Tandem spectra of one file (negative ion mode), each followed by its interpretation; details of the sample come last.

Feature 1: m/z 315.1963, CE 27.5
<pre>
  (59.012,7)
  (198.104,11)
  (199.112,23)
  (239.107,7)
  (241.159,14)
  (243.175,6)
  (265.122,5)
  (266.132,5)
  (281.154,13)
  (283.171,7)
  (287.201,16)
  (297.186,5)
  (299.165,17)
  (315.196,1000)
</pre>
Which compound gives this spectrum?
The ion is C20H27O3-.

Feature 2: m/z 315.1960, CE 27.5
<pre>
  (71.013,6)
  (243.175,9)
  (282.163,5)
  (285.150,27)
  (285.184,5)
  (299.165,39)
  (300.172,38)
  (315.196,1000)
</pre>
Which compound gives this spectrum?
C20H27O3-; most likely C20H28O3 as [M-H]-. No structure assigned.

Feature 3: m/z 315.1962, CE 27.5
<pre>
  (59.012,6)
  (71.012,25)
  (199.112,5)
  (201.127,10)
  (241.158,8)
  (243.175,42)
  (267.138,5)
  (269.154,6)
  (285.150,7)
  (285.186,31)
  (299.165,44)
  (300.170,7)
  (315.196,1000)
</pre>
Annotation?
The ion is C20H27O3-.

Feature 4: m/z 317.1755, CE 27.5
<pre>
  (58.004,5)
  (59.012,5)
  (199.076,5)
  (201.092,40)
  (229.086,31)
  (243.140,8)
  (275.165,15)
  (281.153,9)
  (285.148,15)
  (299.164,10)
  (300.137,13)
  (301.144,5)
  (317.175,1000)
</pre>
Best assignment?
The ion is C19H25O4-.

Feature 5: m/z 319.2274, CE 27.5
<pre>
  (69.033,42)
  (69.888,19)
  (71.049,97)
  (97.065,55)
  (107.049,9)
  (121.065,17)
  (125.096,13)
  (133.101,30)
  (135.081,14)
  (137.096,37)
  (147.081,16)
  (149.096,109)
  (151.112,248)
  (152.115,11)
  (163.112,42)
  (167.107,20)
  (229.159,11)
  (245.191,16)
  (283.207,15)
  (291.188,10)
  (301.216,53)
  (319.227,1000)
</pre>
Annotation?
Ion formula probably C20H31O3-.

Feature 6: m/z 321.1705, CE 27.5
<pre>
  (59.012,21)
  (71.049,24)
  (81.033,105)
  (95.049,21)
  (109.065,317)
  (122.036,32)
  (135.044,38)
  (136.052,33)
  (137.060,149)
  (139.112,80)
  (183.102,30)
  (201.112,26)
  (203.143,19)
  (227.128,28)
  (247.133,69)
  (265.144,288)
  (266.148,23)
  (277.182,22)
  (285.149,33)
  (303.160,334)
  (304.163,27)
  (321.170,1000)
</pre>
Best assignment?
The ion is C18H25O5-.

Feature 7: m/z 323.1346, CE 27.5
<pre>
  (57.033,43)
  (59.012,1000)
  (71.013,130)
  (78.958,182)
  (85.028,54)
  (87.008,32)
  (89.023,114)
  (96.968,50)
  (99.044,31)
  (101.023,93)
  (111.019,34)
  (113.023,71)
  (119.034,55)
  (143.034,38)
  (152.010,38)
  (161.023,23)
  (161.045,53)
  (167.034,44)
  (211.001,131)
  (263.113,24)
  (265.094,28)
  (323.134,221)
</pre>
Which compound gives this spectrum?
Ion formula probably C13H23O9-. The call may need more than this one scan.

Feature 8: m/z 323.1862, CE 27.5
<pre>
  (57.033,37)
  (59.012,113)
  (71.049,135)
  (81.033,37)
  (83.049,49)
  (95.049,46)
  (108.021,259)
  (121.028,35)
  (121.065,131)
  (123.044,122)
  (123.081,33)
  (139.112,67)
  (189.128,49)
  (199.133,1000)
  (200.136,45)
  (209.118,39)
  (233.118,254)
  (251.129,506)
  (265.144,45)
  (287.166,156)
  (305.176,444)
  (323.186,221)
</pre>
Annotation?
The ion is C18H27O5-.

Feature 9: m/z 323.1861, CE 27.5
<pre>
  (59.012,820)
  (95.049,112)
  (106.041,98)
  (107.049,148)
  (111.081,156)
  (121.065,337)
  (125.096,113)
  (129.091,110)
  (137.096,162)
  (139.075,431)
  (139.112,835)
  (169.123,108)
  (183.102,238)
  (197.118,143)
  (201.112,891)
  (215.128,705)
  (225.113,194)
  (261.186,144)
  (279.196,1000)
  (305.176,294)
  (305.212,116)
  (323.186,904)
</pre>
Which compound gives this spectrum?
The ion is C18H27O5-.

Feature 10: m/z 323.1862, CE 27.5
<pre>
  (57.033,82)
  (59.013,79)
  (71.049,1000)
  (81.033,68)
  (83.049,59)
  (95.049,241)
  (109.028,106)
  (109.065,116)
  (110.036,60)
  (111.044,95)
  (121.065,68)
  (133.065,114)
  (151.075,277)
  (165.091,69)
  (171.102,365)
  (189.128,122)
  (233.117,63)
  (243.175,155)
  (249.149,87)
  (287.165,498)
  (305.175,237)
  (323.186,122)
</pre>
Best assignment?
Neutral losses: 2 H2O to 287.165. Small ions: 110.036 C4H4N3O-.

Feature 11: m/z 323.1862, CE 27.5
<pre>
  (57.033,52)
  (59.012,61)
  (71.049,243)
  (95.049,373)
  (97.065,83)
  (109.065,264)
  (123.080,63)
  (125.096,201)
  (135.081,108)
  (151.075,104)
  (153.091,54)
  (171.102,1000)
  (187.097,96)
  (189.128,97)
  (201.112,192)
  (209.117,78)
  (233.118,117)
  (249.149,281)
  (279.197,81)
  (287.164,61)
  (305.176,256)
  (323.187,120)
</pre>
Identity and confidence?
Ion formula probably C18H27O5-. The call may need more than this one scan.

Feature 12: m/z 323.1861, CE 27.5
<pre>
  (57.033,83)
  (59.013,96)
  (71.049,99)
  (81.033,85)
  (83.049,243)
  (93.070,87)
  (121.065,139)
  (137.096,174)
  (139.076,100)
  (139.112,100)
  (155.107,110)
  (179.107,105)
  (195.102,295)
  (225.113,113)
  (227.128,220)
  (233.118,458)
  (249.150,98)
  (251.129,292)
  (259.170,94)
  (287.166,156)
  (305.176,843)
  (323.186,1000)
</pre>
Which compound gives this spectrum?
Neutral losses: H2O to 305.176, 2 H2O to 287.166, CH2O2 + H2O to 259.170.

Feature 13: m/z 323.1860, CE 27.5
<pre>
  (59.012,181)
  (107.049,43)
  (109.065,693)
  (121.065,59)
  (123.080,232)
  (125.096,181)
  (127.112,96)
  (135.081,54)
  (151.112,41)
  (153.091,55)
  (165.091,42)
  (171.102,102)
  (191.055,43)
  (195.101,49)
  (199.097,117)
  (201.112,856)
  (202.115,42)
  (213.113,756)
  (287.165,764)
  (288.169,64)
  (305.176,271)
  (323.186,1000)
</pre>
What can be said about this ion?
Neutral losses: H2O to 305.176, 2 H2O to 287.165.

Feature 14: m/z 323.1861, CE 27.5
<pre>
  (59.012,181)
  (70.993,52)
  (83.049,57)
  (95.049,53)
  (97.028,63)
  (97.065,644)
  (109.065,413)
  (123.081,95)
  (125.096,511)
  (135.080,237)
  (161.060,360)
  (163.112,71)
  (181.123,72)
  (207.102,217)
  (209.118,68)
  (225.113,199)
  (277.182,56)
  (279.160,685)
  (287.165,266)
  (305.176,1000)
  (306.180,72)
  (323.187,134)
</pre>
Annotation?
Neutral losses: H2O to 305.176, 2 H2O to 287.165.

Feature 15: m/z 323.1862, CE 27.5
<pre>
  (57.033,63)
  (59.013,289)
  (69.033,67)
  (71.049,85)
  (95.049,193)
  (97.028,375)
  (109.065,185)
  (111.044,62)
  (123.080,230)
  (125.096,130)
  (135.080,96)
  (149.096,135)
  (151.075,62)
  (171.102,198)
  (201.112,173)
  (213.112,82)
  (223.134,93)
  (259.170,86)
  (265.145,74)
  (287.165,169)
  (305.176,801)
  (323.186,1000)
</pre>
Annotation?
The ion is C18H27O5-.

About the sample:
Study organism: Hydrangea macrophylla
Acquired on: Q Exactive
Data set: Reference metabolome of Hydrangea macrophylla, several tissues, redundant spectra removed
